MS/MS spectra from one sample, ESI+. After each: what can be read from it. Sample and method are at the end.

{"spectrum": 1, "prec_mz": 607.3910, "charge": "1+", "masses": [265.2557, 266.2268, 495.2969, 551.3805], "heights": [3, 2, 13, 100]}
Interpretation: Best ion formula, uncertain: C38H56O4P+. This scan alone may not settle the call. Some main peaks are unassigned, so the spectrum may be mixed. Retention time: 3257 s.

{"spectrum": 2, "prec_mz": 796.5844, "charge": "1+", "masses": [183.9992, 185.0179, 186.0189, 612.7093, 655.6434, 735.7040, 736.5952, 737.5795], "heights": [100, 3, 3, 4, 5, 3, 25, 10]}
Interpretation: Best ion formula, uncertain: C45H83NO8P+. This scan alone may not settle the call. Retention time: 3283 s.

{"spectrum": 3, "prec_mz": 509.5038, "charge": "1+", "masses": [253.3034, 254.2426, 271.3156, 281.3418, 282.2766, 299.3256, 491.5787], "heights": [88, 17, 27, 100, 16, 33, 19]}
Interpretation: Ion formula C32H65N2O2+; adduct and structure open. This scan alone may not settle the call. Some main peaks are unassigned, so the spectrum may be mixed. Retention time: 3250 s.

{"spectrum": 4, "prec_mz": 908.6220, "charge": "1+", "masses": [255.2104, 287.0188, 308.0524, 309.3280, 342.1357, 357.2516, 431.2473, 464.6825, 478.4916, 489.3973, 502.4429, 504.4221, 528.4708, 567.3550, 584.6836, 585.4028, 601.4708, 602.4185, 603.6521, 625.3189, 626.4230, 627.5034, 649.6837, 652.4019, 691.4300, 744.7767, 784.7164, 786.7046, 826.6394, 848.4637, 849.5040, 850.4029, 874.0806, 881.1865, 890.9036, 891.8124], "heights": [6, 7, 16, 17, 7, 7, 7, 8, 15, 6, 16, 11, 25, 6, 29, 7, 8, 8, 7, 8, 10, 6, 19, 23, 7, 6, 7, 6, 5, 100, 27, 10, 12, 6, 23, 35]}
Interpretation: Best ion formula, uncertain: C47H91NO13P+. This scan alone may not settle the call. Some main peaks are unassigned, so the spectrum may be mixed. Retention time: 3268 s.

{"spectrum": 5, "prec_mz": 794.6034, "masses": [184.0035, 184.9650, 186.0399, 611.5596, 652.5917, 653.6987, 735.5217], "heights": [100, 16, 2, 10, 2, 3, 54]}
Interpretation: Best ion formula, uncertain: C46H85NO7P+. This scan alone may not settle the call. Retention time: 3273 s.

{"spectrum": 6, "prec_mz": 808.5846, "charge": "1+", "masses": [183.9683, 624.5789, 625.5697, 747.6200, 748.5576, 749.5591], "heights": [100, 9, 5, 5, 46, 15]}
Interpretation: Best ion formula, uncertain: C46H83NO8P+. This scan alone may not settle the call. Some main peaks are unassigned, so the spectrum may be mixed. Retention time: 3254 s.

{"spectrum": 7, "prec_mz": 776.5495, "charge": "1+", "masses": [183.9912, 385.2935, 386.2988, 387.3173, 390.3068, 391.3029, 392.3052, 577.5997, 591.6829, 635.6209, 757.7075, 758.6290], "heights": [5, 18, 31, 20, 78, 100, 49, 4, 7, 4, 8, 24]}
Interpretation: Best ion formula, uncertain: C45H77NO7P+. What was isolated is the M+2 isotope of that ion. Retention time: 3299 s.

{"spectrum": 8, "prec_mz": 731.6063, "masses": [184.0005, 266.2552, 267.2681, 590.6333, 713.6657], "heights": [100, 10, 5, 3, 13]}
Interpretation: Ion formula C41H84N2O6P+; adduct and structure open. This scan alone may not settle the call. Retention time: 3288 s.
Assigned peaks: 184.0005 = C3H7NO6P+ | 267.2681 = C18H35O+

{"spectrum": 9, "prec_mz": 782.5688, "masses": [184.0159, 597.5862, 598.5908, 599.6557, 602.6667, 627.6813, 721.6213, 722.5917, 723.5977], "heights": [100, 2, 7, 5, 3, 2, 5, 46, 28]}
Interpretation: Likely the lipid PC 36:4 (C44H80NO8P, [M+H]+). This scan alone may not settle the call. Retention time: 3262 s.
Assigned peaks: 184.0159 = C7H7NO3P+

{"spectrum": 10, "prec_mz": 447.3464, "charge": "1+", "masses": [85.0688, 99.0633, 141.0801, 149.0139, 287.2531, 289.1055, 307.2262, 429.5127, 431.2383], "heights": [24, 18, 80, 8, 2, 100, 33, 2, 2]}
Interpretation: Best ion formula, uncertain: C28H47O4+. This scan alone may not settle the call. Some main peaks are unassigned, so the spectrum may be mixed. Retention time: 3273 s.

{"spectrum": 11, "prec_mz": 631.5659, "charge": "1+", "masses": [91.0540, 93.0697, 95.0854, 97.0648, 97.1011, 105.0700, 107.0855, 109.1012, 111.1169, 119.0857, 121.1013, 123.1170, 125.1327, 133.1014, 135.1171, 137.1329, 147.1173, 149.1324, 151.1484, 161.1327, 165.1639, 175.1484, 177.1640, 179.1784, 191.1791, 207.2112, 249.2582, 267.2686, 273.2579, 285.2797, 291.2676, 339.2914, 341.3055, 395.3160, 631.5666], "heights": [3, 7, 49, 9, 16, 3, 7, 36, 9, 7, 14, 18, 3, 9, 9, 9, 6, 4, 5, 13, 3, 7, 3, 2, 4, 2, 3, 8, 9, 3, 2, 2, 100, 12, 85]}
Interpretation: Likely formula C41H76O5 ([M+H-H2O]+, ion C41H75O4+). Retention time: 3253 s.
Assigned peaks: 93.0697 = C7H9+ | 95.0854 = C7H11+ | 97.0648 = C6H9O+ | 97.1011 = C7H13+ | 107.0855 = C8H11+ | 109.1012 = C8H13+ | 111.1169 = C8H15+ | 119.0857 = C9H11+ | 121.1013 = C9H13+ | 123.1170 = C9H15+ | 133.1014 = C10H13+ | 135.1171 = C10H15+ | 137.1329 = C10H17+ | 147.1173 = C11H15+ | 151.1484 = C11H19+ | 161.1327 = C12H17+ | 175.1484 = C13H19+ | 267.2686 = C18H35O+ | 273.2579 = C20H33+ | 341.3055 = C21H41O3+ | 395.3160 = C24H43O4+ | 631.5666 = C41H75O4+ (precursor)

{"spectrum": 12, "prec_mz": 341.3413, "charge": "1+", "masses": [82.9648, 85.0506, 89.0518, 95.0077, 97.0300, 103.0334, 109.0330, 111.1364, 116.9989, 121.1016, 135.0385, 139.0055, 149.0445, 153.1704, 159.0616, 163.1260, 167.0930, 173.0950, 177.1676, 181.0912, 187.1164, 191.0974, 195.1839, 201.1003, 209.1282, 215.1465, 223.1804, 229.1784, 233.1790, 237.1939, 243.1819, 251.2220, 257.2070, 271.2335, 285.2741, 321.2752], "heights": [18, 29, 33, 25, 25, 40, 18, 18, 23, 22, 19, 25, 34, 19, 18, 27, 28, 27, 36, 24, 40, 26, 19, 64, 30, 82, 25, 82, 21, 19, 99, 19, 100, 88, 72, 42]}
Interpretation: Best ion formula, uncertain: C22H45O2+. Some main peaks are unassigned, so the spectrum may be mixed. Retention time: 3269 s.

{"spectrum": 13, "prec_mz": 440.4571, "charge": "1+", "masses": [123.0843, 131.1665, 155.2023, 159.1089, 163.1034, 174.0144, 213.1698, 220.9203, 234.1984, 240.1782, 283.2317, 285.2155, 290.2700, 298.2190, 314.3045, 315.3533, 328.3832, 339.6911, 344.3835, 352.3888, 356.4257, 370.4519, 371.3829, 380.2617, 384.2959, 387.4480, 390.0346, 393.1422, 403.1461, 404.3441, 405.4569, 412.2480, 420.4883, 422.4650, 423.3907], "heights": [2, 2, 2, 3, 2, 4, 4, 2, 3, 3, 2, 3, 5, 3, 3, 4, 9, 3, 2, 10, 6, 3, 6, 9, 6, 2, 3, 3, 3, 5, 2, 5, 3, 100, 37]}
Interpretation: Best ion formula, uncertain: C27H58N3O+. This scan alone may not settle the call. Some main peaks are unassigned, so the spectrum may be mixed. Retention time: 3297 s.

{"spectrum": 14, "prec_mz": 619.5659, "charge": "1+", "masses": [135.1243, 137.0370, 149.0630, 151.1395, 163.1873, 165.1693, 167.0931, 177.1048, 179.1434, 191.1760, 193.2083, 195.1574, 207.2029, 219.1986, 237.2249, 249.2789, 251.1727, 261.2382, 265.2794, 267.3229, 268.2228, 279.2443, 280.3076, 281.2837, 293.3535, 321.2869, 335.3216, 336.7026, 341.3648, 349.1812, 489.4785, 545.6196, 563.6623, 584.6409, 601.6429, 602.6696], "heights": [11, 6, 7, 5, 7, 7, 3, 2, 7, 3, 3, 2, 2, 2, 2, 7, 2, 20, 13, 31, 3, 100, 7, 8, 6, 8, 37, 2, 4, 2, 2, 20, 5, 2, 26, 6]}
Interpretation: Ion formula C40H75O4+; adduct and structure open. This scan alone may not settle the call. Retention time: 3258 s.

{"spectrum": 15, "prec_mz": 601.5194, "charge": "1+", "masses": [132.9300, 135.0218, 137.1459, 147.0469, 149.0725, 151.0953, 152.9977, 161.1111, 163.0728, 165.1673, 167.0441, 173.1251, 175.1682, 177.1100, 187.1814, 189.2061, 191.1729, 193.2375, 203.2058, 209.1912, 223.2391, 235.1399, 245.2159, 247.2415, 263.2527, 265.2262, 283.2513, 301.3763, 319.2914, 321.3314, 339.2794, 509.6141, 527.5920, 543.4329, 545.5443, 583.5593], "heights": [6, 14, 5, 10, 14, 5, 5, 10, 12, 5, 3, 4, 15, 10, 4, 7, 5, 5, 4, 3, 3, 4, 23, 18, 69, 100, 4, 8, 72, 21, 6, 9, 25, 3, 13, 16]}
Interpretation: Best ion formula, uncertain: C39H69O4+. This scan alone may not settle the call. Some main peaks are unassigned, so the spectrum may be mixed. Retention time: 3263 s.

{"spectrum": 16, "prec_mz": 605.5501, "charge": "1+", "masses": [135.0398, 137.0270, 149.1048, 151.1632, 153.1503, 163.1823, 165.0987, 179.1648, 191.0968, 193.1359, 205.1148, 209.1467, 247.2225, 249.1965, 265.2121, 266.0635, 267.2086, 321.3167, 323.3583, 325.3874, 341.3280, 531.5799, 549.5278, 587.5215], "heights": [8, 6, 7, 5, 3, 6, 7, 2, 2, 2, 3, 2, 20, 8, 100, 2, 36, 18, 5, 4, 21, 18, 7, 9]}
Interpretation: Best ion formula, uncertain: C39H73O4+. Retention time: 3272 s.

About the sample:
Sample origin: Homo sapiens
MS platform: LTQ Orbitrap Velos
Study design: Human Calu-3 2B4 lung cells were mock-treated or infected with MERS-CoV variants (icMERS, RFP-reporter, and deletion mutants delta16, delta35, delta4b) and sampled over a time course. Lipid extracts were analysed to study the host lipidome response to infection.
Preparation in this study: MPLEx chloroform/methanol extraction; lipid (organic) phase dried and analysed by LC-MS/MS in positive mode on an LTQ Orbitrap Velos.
Material: Calu-3 2B4 cells
Method: lipidomics, positive mode
Time: 12 hours
Treatment: mock infection
Title: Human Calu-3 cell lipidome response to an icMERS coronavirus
